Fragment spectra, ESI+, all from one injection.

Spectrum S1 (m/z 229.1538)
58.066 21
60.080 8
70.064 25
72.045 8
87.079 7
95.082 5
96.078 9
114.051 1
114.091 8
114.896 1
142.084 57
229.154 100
Peaks explained: 72.045 C3H6NO+, 70.064 C4H8N+, 60.080 C3H10N+, 58.066 C3H8N+. Ion formula C11H21N2O3+; adduct and structure open.
Ranked candidates for C11H20N2O3 [M]+: Tmap, CC(C(=O)N1CCCC1C(=O)[O-])[N+](C)(C)C: 30%; none of these: 70%

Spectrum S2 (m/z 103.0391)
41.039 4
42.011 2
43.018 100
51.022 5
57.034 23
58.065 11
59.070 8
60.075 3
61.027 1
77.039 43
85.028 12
Fragments: 57.034 C3H5O+, 43.018 C2H3O+. Tentatively Acetoacetic acid, CC(=O)CC(=O)O (C4H6O3, [M+H]+).
Ranked candidates for C4H6O3 [M+H]+: Acetoacetic acid, CC(=O)CC(=O)O: 64%; none of these: 36%

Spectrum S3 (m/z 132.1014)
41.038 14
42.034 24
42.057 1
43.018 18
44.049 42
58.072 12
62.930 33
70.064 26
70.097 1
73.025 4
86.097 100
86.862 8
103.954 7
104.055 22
Fragments: 86.097 C5H12N+, 70.064 C4H8N+, 44.049 C2H6N+, 42.034 C2H4N+. Likely formula C6H13NO2 ([M+H]+, ion C6H14NO2+).
Ranked candidates for C6H13NO2 [M+H]+: Leucine, CC(C)CC(N)C(=O)O: 17%; none of these: 83%

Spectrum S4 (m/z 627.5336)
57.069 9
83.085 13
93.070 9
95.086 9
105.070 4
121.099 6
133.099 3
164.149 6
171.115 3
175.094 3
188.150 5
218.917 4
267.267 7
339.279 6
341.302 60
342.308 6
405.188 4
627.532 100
Best ion formula, uncertain: C41H71O4+.

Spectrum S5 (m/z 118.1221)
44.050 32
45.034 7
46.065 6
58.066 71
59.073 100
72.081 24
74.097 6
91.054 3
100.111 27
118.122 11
Assigned ions: 100.111 C6H14N+, 58.066 C3H8N+, 44.050 C2H6N+. [M+H]+ of C6H15NO, probably N,N-Diethylethanolamine, CCN(CC)CCO. Likely class: Organonitrogen compounds.
Ranked candidates for C6H15NO [M+H]+: N,N-Diethylethanolamine, CCN(CC)CCO: 80%; none of these: 20%

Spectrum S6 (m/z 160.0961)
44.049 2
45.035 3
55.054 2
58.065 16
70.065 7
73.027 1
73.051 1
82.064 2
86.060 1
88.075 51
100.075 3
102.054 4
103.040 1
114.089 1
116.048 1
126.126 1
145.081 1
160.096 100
Fragment formulas: 88.075 C4H10NO+, 70.065 C4H8N+, 58.065 C3H8N+. Tentatively Betonicine, C[N+]1(C)CC(O)CC1C(=O)[O-] (C7H13NO3, [M+H]+).
Ranked candidates for C7H13NO3 [M+H]+: Betonicine, C[N+]1(C)CC(O)CC1C(=O)[O-]: 68%; none of these: 32%

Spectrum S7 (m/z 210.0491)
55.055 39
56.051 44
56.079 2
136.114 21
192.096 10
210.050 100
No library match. No formula scored well. Small ions: 56.051 C3H6N+.

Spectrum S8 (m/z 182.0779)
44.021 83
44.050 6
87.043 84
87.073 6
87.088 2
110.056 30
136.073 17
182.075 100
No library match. No formula scored well. Neutral losses: CH2O2 to 136.073. Small ions: 87.043 C4H7O2+, 44.050 C2H6N+.

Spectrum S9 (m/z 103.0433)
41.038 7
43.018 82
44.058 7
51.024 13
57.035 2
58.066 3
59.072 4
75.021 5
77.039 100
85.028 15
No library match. No formula scored well. Small ions: 41.038 C3H5+.

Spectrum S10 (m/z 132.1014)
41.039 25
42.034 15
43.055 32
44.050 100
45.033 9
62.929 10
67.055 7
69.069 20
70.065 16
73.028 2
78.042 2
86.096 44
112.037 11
Fragments: 86.096 C5H12N+, 44.050 C2H6N+. Tentatively Leucine, CC(C)CC(N)C(=O)O or a related isomer (C6H13NO2, [M+H]+). Likely class: Carboxylic acids and derivatives.
Ranked candidates for C6H13NO2 [M+H]+: Leucine, CC(C)CC(N)C(=O)O: 62%; Isoleucine, CCC(C)C(N)C(=O)O: 13%; none of these: 25%

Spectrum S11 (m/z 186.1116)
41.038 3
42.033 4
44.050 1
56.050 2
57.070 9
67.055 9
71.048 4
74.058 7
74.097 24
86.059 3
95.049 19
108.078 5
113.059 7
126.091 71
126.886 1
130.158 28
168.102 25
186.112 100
Peaks explained: 168.102 C9H14NO2+, 126.091 C7H12NO+, 95.049 C6H7O+, 74.097 C4H12N+, 67.055 C5H7+, 57.070 C4H9+. Likely formula C9H15NO3 ([M+H]+, ion C9H16NO3+).
Ranked candidates for C9H15NO3 [M+H]+: Ecgonine, CN1C2CCC1C(C(=O)O)C(O)C2: 12%; none of these: 88%

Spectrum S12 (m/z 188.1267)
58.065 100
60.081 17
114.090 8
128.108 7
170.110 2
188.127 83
Best ion formula, uncertain: C9H18NO3+.

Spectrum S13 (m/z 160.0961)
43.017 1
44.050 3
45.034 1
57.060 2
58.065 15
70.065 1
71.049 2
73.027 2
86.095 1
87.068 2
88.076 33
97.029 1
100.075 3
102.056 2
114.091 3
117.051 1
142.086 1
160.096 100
Peaks explained: 100.075 C5H10NO+, 88.076 C4H10NO+, 58.065 C3H8N+. [M+H]+ of C7H13NO3, probably Betonicine, C[N+]1(C)CC(O)CC1C(=O)[O-].
Ranked candidates: Betonicine, C[N+]1(C)CC(O)CC1C(=O)[O-] as [M+H]+: 84%; 4-methyl-1,4-oxazepane-6-carboxylic acid, CN1CCOCC(C(=O)O)C1 as [M+H]+: 5%; 4-hydroxy-1,1-dimethyl-3-pyrrolidin-1-iumcarboxylic acid, C[N+]1(C)CC(O)C(C(=O)O)C1 as [M]+: 4%; none of these: 7%

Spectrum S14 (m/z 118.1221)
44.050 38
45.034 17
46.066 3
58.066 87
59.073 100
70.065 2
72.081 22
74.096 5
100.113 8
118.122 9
Main product ions: 72.081 C4H10N+, 58.066 C3H8N+, 45.034 C2H5O+, 44.050 C2H6N+. [M+H]+ of C6H15NO, probably N,N-Diethylethanolamine, CCN(CC)CCO.
Ranked candidates for C6H15NO [M+H]+: N,N-Diethylethanolamine, CCN(CC)CCO: 80%; none of these: 20%

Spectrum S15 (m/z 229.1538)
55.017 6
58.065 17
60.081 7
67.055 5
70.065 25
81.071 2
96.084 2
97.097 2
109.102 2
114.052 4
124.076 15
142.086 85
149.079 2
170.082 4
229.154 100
Main product ions: 142.086 C7H12NO2+, 70.065 C4H8N+, 58.065 C3H8N+. Tentatively Tmap, CC(C(=O)N1CCCC1C(=O)[O-])[N+](C)(C)C (C11H21N2O3, [M]+). Likely class: Carboxylic acids and derivatives.
Ranked candidates for C11H20N2O3 [M]+: Tmap, CC(C(=O)N1CCCC1C(=O)[O-])[N+](C)(C)C: 70%; none of these: 30%

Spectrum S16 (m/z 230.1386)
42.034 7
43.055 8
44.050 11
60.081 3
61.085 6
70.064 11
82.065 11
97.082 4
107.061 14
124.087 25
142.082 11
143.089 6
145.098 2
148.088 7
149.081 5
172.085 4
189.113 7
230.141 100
Fragment formulas: 124.087 C6H10N3+, 107.061 C6H7N2+, 82.065 C5H8N+. Best ion formula, uncertain: C12H16N5+.

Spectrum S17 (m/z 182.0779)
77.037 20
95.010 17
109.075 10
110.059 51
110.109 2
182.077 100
Likely formula C7H13NO3 ([M+Na]+, ion C7H13NNaO3+).

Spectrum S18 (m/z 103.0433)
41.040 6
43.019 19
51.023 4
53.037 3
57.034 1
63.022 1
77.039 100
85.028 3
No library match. No formula scored well.

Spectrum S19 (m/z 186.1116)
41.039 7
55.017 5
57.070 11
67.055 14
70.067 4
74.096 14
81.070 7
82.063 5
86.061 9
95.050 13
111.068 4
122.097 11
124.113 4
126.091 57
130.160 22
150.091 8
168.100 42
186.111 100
Fragment formulas: 126.091 C7H12NO+, 122.097 C8H12N+, 95.050 C6H7O+, 74.096 C4H12N+, 67.055 C5H7+, 57.070 C4H9+. Likely formula C9H15NO3 ([M+H]+, ion C9H16NO3+).
Ranked candidates for C9H15NO3 [M+H]+: Ecgonine, CN1C2CCC1C(C(=O)O)C(O)C2: 11%; none of these: 89%

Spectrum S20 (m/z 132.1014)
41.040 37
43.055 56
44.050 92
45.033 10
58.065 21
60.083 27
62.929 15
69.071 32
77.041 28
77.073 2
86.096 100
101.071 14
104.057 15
Main product ions: 86.096 C5H12N+, 69.071 C5H9+, 58.065 C3H8N+, 44.050 C2H6N+, 43.055 C3H7+, 41.040 C3H5+. Tentatively Leucine, CC(C)CC(N)C(=O)O or a related isomer (C6H13NO2, [M+H]+). Likely class: Carboxylic acids and derivatives.
Ranked candidates for C6H13NO2 [M+H]+: Leucine, CC(C)CC(N)C(=O)O: 62%; Isoleucine, CCC(C)C(N)C(=O)O: 13%; none of these: 25%

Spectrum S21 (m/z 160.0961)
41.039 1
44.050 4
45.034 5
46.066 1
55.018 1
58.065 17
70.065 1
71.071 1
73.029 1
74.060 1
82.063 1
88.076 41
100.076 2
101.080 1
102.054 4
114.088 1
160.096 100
Assigned ions: 102.054 C4H8NO2+, 100.076 C5H10NO+, 88.076 C4H10NO+, 58.065 C3H8N+, 45.034 C2H5O+, 44.050 C2H6N+. Tentatively Betonicine, C[N+]1(C)CC(O)CC1C(=O)[O-] (C7H13NO3, [M+H]+).
Ranked candidates for C7H13NO3 [M+H]+: Betonicine, C[N+]1(C)CC(O)CC1C(=O)[O-]: 68%; none of these: 32%

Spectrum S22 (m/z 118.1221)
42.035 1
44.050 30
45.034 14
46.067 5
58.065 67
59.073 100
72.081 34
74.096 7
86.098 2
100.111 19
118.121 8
Fragment formulas: 72.081 C4H10N+, 58.065 C3H8N+, 44.050 C2H6N+. [M+H]+ of C6H15NO, probably N,N-Diethylethanolamine, CCN(CC)CCO.
Ranked candidates for C6H15NO [M+H]+: N,N-Diethylethanolamine, CCN(CC)CCO: 80%; none of these: 20%

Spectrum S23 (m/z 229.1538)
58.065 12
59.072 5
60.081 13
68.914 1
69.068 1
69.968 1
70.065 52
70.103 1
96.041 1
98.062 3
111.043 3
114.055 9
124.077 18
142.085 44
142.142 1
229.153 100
Main product ions: 142.085 C7H12NO2+, 124.077 C7H10NO+, 114.055 C5H8NO2+, 70.065 C4H8N+, 60.081 C3H10N+, 58.065 C3H8N+. Tentatively Tmap, CC(C(=O)N1CCCC1C(=O)[O-])[N+](C)(C)C (C11H21N2O3, [M]+). Likely class: Carboxylic acids and derivatives.
Ranked candidates for C11H20N2O3 [M]+: Tmap, CC(C(=O)N1CCCC1C(=O)[O-])[N+](C)(C)C: 69%; none of these: 31%

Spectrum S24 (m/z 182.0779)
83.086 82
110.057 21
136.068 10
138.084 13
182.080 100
Main product ions: 110.057 C4H9NNaO+, 83.086 C6H11+. Best ion formula, uncertain: C7H13NNaO3+.
Ranked candidates for C7H13NO3 [M+Na]+: 2-hydroxyiminoheptanoic acid, CCCCCC(=NO)C(=O)O: 8%; (cyclohexylamino) hydrogen carbonate, O=C(O)ONC1CCCCC1: 3%; none of these: 89%

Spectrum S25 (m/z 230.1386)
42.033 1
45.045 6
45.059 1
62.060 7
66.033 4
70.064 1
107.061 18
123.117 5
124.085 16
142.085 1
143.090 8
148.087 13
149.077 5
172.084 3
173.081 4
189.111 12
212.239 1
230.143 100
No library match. No formula scored well. Small ions: 62.060 C2H8NO+, 42.033 C2H4N+.

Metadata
Sample origin: Homo sapiens
Mass spectrometer: 6545 Q-TOF LC/MS
Project: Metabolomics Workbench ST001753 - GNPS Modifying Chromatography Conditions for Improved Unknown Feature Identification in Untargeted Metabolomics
